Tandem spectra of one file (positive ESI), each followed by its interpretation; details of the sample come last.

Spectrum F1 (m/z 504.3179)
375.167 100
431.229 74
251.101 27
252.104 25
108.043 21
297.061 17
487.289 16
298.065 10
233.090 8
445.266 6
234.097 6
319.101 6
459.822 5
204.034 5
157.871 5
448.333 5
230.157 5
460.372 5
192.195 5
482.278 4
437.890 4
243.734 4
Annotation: Losses from the precursor: NH3 to 487.289. Formula candidates: C26H50NO4S2+, score 0.41. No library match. RT 18.0 min.

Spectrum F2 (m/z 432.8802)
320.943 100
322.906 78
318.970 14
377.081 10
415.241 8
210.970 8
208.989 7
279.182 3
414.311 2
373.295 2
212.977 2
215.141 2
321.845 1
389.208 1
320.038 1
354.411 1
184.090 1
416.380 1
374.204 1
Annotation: Reads as inorganic or metal-containing ion. A better scan would help confirm this. RT 18.8 min.

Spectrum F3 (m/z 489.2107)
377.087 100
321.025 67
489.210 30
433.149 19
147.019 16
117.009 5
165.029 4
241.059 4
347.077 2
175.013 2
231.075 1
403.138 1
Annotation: Losses from the precursor: C4H8 to 433.149. Formula candidates: C25H30N4NaO5+, score 0.08. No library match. RT 21.0 min.

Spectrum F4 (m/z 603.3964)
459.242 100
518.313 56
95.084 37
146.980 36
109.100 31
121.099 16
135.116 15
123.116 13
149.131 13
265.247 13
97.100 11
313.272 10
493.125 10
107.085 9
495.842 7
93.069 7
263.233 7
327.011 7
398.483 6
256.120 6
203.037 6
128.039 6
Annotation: Small ions: 107.085 C8H11+, 93.069 C7H9+. No confident formula. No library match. RT 18.5 min.

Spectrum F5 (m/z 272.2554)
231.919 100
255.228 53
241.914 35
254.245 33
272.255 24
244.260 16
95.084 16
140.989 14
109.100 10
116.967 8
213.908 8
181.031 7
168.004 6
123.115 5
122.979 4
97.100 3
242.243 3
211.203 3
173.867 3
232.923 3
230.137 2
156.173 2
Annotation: Losses from the precursor: NH3 to 255.228, H2O to 254.245, CO to 244.260. No confident formula. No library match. RT 18.1 min.

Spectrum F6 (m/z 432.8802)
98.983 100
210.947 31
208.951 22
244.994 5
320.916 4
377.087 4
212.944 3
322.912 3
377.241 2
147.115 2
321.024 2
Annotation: Reads as inorganic or metal-containing ion. RT 17.6 min.

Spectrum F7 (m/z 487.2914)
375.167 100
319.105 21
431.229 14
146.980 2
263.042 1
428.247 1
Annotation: Losses from the precursor: C4H8 to 431.229. Formula candidates: C26H39N4O5+, score 0.11. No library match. RT 17.7 min.

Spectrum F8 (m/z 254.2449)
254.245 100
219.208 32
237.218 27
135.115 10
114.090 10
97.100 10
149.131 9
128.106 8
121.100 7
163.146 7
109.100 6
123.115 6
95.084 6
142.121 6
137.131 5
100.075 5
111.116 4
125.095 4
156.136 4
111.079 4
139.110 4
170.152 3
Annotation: Losses from the precursor: NH3 to 237.218, H2O + NH3 to 219.208. No confident formula. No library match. RT 20.2 min.

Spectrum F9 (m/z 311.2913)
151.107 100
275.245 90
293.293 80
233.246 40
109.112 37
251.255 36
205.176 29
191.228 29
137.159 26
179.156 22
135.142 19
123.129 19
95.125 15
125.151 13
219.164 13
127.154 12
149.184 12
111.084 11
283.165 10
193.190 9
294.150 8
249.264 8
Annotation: No confident formula. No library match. RT 19.3 min.

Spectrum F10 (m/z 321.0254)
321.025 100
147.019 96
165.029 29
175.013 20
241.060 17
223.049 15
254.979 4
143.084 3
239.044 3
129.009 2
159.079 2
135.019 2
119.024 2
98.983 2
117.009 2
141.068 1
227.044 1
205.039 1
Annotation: Losses from the precursor: HPO3 to 241.060, H3PO4 to 223.049. No confident formula. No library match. RT 21.2 min.

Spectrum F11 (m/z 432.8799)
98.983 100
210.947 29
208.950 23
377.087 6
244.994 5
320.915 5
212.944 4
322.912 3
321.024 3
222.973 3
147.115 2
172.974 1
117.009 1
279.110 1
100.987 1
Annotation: Reads as inorganic or metal-containing ion. RT 20.5 min.

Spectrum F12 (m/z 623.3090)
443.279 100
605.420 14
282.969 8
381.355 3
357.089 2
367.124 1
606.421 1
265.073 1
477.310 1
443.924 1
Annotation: Formula candidates: C29H51O12S+, score 0.15. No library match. RT 18.5 min.

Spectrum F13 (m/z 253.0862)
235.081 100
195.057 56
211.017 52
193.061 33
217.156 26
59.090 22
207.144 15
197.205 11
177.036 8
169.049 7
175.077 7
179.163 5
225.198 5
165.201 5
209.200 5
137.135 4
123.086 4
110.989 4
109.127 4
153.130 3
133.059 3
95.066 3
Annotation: Best ion formula, uncertain: C16H13O3+. Some main peaks are unassigned, so the spectrum may be mixed. RT 18.2 min.

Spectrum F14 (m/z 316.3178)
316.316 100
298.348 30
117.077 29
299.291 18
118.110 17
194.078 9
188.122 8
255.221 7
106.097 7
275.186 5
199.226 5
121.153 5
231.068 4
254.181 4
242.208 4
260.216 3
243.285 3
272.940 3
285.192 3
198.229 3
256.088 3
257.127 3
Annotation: Losses from the precursor: NH3 to 299.291. Small ions: 106.097 C3H12N3O+. No confident formula. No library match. RT 20.7 min.

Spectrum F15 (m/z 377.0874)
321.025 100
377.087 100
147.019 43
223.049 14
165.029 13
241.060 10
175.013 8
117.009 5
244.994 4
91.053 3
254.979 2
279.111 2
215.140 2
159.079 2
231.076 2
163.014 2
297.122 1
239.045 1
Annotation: Losses from the precursor: C4H8 to 321.025. No confident formula. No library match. RT 21.0 min.

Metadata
Species: Homo sapiens
Instrument: LTQ Orbitrap Velos
This injection: material: cultured lung cells, lipid extract; time: 24 h; treatment: pandemic H1N1 influenza virus (Cal04); method: lipidomics LC-MS/MS, positive mode, C18 column, LTQ Orbitrap Velos; extract: MPLEx chloroform/methanol, organic phase (lipids); strain: Calu-3
Project: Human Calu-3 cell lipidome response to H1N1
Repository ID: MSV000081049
